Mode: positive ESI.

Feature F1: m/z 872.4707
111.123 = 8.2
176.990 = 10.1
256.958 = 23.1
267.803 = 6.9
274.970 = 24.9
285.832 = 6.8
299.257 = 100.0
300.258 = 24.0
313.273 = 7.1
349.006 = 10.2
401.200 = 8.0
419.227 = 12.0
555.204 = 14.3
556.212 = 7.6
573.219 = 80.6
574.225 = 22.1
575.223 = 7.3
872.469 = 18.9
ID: Not annotated. Eluted at 9.0 min.

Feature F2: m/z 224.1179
107.061 = 10.8 <C6H7N2+>
115.055 = 8.6 <C9H7+>
117.057 = 59.9
118.060 = 8.8
130.065 = 36.7 <C9H8N+ loss of C5H6N2>
142.065 = 12.3 <C10H8N+ loss of C4H6N2>
154.065 = 19.7 <C11H8N+ loss of C3H6N2>
155.067 = 7.0
156.079 = 6.2
169.076 = 8.9 <C11H9N2+ loss of C3H5N>
182.084 = 11.0
183.090 = 10.8 <C12H11N2+ loss of C2H3N>
197.108 = 10.7 <C13H13N2+ loss of HCN>
207.092 = 10.8 <C14H11N2+ loss of NH3>
208.088 = 12.4 <C13H10N3+ loss of CH4>
209.094 = 16.0
222.102 = 17.2
224.118 = 100.0 <precursor>
ID: The ion is C14H14N3+. Class: Indoles and derivatives. This scan alone may not settle the call. (p = 0.98). Eluted at 4.5 min.

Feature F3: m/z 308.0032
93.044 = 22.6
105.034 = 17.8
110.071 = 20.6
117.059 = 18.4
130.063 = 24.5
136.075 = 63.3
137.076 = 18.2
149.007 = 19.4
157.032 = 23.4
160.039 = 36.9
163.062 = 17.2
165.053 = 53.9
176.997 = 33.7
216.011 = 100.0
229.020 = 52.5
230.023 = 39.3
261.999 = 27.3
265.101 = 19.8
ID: Precursor loses CH2O2 to 261.999. Candidate ion formulas, none certain: C10H12Cl2N3O2S+ (score 0.15, explains 92%). Eluted at 4.9 min.

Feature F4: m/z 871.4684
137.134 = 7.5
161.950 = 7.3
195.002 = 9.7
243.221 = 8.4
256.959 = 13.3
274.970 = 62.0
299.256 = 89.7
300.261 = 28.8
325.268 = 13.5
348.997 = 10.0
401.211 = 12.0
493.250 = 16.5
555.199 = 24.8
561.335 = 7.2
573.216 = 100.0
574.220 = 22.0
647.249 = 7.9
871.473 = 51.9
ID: Fragments with one fitting formula: 137.134 C10H17+. Eluted at 8.4 min.

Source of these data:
Source given for the study: environmental samples
Instrument: maXis
Preparation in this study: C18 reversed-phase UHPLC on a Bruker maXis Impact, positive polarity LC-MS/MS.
Run details: material: bacterial isolate; setting: cave
Study: Cave Bacteria Metabolic Profiling
Tags: Cave Bacteria
MassIVE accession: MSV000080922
